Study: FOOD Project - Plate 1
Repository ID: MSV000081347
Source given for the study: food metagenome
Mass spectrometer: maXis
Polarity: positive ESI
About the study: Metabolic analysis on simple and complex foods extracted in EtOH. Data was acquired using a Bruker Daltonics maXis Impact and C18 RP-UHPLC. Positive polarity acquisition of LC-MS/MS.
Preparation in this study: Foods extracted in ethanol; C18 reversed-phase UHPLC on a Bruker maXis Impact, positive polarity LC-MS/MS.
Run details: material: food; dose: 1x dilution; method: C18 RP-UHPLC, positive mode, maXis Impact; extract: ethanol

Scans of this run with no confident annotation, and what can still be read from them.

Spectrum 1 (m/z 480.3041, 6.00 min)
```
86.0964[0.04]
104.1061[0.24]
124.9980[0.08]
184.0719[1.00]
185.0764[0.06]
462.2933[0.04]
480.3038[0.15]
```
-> Tentatively the lipid LPC 15:1 (C23H46NO7P, [M+H]+). A better scan would help confirm this. (p = 0.51)

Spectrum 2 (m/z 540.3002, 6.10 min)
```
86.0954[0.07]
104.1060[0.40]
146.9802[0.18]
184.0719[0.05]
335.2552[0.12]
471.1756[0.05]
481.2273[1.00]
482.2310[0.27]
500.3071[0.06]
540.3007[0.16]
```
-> Likely formula C26H48NO7P ([M+Na]+, ion C26H48NNaO7P+). (p = 0.96)

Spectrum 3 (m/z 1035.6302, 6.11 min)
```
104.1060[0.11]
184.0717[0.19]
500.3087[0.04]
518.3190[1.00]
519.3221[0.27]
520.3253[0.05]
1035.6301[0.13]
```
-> Tentatively the lipid LPC 18:3 (C26H48NO7P, [2M+H]+). This ion alone may not settle the call. (p = 0.59)

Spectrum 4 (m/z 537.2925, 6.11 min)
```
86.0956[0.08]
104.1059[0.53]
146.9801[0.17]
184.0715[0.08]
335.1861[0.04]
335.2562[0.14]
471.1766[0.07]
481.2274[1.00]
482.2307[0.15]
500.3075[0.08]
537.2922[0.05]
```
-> Ion formula probably C24H46N2O9P+. This ion alone may not settle the call. (p = 0.51)

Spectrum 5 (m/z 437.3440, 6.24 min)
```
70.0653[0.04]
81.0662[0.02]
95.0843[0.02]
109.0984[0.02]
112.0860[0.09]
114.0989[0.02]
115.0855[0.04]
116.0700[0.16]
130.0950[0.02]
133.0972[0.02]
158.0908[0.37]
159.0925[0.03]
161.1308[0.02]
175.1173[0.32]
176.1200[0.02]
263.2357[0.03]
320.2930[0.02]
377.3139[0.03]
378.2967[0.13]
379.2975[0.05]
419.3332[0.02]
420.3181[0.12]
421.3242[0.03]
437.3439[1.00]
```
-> Fragments: 175.1173 C6H15N4O2+, 158.0908 C6H12N3O2+. Likely the lipid FA 18:2 amide of arginine (C24H44N4O3, [M+H]+). (p = 0.74)

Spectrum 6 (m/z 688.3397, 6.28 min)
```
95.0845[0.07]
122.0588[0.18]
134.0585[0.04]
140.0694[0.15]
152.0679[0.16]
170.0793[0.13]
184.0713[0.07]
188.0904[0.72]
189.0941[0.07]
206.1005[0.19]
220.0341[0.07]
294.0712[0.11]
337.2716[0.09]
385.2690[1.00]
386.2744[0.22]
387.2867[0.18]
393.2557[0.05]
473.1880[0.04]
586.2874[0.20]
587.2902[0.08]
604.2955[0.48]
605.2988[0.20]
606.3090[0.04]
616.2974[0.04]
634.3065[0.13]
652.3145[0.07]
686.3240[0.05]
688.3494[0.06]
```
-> Fragments: 604.2955 C32H47NO8P+, 206.1005 C8H16NO5+, 188.0904 C8H14NO4+. Tentatively CCC=CCC=CCC=CCC=CCC=CCC=CCCC(=O)OC(CO)COP(=O)(O)OCCNCC1(O)OCC(O)C(O)C1O or a related isomer (C33H54NO12P, [M+H]+). (p = 0.51).
Chance of each structure for C33H54NO12P [M+H]+: CCC=CCC=CCC=CCC=CCC=CCC=CCCC(=O)OC(CO)COP(=O)(O)OCCNCC1(O)OCC(O)C(O)C1O (37%) | CCC=CCC=CCC=CCC=CCC=CCC=CCCC(=O)OCC(O)COP(=O)(O)OCCNCC1(O)OCC(O)C(O)C1O (33%) | other (30%)

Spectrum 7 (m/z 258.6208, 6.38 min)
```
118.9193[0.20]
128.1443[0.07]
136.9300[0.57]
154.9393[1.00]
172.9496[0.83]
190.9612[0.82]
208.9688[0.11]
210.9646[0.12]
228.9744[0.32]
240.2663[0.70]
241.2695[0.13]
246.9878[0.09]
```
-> Likely inorganic or metal-containing ion. (p = 0.80)

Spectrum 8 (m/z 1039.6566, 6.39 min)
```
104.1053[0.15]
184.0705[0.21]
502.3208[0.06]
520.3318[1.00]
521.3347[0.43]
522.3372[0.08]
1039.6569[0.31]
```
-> Ion formula probably C52H101N2O14P2+. A better scan would help confirm this. Much of the strong signal is not assigned to this ion.
